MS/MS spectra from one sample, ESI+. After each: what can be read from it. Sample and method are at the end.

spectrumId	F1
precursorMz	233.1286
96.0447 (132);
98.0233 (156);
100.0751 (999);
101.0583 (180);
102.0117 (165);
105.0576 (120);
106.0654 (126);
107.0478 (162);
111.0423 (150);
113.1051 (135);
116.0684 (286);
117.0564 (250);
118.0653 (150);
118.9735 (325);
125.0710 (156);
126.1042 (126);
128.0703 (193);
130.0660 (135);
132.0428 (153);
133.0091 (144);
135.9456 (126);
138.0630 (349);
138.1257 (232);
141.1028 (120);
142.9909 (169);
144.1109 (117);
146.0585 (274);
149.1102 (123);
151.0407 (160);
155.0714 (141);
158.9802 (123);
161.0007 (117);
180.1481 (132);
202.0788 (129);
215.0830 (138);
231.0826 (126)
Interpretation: Small ions: 116.0684 C5H10NO2+, 113.1051 C6H13N2+. No confident formula. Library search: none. Retention 1.9 min.

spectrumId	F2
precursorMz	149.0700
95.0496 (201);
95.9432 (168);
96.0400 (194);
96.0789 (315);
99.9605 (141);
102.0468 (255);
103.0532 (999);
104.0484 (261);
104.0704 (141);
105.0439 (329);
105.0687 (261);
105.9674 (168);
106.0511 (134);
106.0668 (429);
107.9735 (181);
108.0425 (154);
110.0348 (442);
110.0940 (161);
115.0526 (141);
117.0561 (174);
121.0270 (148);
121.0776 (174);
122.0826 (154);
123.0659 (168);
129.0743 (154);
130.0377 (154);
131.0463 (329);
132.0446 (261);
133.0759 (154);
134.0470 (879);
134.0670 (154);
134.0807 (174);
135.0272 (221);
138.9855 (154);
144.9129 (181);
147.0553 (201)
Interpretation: Precursor loses NH3 to 132.0446, CH3NO to 104.0484. C8H9N2O+; most likely C8H8N2O as [M+H]+. No structure assigned. Much of the strong signal is not assigned to this ion. Retention 2.1 min.

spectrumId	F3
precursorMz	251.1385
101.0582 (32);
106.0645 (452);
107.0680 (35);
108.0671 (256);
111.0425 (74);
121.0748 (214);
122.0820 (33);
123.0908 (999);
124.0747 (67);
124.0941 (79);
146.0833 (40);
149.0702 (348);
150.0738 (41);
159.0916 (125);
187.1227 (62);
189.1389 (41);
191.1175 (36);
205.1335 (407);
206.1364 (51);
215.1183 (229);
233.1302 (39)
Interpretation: Precursor loses 2 H2O to 215.1183, CH2O2 to 205.1335. Ranked ion formulas (unconfirmed): C13H19N2O3+ (score 0.70, explains 88%). Top candidate: [M+H]+ of C13H18N2O3. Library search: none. Retention 2.8 min.

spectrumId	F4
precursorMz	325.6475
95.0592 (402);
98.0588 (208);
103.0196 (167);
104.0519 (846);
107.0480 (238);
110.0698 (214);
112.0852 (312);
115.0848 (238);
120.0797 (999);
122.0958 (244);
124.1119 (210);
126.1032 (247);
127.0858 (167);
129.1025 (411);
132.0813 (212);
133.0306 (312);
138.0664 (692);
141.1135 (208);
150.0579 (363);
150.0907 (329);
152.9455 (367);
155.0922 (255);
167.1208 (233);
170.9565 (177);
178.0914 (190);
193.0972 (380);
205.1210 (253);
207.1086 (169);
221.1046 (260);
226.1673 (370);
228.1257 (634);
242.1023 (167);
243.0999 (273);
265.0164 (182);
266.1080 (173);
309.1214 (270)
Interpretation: Small ions: 124.1119 C8H14N+, 115.0848 C5H11N2O+. No confident formula. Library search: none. Retention 3.5 min.

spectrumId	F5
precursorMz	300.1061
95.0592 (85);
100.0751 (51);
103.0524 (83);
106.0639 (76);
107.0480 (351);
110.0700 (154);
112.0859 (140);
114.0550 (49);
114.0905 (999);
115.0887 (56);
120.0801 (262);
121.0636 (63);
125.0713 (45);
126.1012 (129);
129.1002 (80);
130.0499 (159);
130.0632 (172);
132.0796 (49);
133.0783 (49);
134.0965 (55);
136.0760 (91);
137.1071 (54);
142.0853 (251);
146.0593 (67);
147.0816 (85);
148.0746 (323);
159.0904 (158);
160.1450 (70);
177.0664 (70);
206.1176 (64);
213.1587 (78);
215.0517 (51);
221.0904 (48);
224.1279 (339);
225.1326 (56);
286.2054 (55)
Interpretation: Precursor loses C2H8NO4P to 159.0904. Small ions: 137.1071 C8H13N2+. No confident formula. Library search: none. Retention 4.3 min.

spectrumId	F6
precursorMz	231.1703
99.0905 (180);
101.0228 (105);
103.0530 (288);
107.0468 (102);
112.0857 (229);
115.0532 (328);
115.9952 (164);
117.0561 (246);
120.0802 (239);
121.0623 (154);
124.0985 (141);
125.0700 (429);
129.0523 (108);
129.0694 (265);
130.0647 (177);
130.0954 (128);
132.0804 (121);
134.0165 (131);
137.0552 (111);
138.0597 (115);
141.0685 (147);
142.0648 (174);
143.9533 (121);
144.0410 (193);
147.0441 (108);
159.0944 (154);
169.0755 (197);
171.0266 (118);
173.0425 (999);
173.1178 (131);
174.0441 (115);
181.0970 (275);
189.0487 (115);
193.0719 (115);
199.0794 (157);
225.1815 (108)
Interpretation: Small ions: 99.0905 C5H11N2+. No confident formula. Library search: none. Retention 4.6 min.

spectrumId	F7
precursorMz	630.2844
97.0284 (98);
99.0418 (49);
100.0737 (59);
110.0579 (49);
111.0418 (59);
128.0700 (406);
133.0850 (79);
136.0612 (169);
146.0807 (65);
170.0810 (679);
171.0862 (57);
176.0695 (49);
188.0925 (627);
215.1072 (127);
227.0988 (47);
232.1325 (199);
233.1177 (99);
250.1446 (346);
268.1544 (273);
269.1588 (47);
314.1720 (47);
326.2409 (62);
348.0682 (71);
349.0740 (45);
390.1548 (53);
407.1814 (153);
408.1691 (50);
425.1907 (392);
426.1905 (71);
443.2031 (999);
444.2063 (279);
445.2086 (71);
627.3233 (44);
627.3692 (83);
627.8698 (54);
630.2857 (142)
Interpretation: Ranked ion formulas (unconfirmed): C31H45NNaO11+ (score 0.11, explains 97%); C40H40NO6+ (score 0.09, explains 94%). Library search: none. Retention 4.9 min.

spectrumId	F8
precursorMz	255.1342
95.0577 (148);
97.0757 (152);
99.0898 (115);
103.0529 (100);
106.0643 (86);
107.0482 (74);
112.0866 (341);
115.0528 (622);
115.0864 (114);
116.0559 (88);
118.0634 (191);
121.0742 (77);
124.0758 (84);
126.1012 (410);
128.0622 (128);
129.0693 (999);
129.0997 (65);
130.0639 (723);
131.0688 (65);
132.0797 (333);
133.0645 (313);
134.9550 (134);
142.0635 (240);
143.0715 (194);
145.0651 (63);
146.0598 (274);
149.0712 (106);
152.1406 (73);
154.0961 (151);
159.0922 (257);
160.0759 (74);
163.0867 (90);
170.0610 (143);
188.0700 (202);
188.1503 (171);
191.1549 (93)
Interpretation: Small ions: 115.0864 C5H11N2O+, 99.0898 C5H11N2+. Ranked ion formulas (unconfirmed): C13H15N6+ (score 0.17, explains 76%). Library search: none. Retention 5.1 min.

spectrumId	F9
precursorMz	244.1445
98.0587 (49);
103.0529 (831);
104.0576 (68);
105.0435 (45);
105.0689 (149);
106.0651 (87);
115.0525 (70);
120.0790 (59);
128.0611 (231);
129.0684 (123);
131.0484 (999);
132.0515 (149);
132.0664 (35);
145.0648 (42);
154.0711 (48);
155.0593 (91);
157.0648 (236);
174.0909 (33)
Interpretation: Ranked ion formulas (unconfirmed): C12H23NO2P+ (score 0.46, explains 74%); C14H18N3O+ (score 0.10, explains 85%). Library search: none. Retention 5.4 min.

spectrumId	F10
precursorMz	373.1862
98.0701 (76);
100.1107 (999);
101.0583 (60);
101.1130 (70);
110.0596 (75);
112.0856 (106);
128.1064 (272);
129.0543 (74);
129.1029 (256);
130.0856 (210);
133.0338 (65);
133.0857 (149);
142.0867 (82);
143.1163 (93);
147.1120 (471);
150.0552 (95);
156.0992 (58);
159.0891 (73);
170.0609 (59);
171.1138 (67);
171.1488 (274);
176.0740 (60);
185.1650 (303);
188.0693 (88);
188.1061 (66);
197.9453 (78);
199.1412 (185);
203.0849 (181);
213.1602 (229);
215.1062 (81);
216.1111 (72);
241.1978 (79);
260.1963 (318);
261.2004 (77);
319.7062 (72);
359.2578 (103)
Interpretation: Small ions: 100.1107 C6H14N+. Ranked ion formulas (unconfirmed): C19H25N4O4+ (score 0.09, explains 93%). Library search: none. Retention 6.1 min.

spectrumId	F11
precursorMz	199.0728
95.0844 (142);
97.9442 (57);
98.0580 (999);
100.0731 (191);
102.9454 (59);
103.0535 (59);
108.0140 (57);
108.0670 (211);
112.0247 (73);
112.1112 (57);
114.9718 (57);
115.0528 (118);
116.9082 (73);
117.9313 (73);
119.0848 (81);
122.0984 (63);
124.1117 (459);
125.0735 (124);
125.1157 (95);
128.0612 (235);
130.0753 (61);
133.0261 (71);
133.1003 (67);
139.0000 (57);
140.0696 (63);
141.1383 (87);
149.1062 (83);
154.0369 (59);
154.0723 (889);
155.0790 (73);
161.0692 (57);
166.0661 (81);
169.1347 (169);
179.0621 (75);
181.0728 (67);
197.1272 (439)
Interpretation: Precursor loses C2H2O3 to 125.0735. No confident formula. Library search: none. Retention 7.5 min.

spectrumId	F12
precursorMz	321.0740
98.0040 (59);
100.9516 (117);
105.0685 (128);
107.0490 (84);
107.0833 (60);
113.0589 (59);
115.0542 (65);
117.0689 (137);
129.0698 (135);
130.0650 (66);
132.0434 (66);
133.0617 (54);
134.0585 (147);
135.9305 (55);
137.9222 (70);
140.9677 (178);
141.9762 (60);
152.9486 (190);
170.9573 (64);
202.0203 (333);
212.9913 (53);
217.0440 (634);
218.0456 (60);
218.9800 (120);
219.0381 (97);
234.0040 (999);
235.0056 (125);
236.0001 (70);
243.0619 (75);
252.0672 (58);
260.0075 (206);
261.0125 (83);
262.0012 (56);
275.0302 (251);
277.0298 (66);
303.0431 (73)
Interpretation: Precursor loses C2H6O to 275.0302. Ranked ion formulas (unconfirmed): C11H17N2O7S+ (score 0.14, explains 84%). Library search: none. Retention 7.6 min.

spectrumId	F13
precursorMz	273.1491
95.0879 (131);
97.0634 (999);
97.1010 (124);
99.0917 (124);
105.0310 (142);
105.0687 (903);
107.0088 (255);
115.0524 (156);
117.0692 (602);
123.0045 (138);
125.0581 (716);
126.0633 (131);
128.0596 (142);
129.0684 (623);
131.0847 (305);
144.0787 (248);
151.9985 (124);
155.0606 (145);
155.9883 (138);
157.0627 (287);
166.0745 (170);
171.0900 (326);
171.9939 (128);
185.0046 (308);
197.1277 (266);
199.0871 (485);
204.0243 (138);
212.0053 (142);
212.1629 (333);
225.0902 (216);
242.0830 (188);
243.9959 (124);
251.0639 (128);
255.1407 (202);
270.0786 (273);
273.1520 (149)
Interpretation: Precursor loses H2O to 255.1407. Best ion formula, uncertain: C17H21O3+. Retention 7.8 min.

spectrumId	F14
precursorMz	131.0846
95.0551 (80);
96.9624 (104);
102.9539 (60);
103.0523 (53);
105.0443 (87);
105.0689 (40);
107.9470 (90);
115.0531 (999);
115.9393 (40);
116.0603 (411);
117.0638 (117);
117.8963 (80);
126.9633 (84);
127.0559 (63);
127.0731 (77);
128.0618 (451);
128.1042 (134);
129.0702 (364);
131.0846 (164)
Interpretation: Best ion formula, uncertain: C10H11+. May be an in-source fragment. Retention 7.8 min.

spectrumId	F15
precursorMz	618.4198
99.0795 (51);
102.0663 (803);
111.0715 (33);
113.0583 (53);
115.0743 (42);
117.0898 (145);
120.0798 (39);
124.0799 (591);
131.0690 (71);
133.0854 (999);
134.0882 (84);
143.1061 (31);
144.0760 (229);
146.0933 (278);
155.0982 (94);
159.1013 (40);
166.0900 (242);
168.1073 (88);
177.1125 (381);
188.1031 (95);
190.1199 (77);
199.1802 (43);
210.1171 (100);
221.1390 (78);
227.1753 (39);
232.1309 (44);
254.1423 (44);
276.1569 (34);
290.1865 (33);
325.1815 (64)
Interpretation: Best ion formula, uncertain: C33H56N5O6+. This scan alone may not settle the call. Retention 8.3 min.

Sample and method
Sample origin: Photorhabdus or Xenorhabdus
Acquired on: impact
Preparation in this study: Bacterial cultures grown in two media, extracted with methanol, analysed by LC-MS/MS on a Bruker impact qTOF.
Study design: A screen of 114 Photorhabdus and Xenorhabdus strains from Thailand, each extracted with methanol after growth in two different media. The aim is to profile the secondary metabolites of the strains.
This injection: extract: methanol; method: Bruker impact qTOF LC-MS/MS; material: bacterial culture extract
Data set: PhotoXeno Thai screen
Accession: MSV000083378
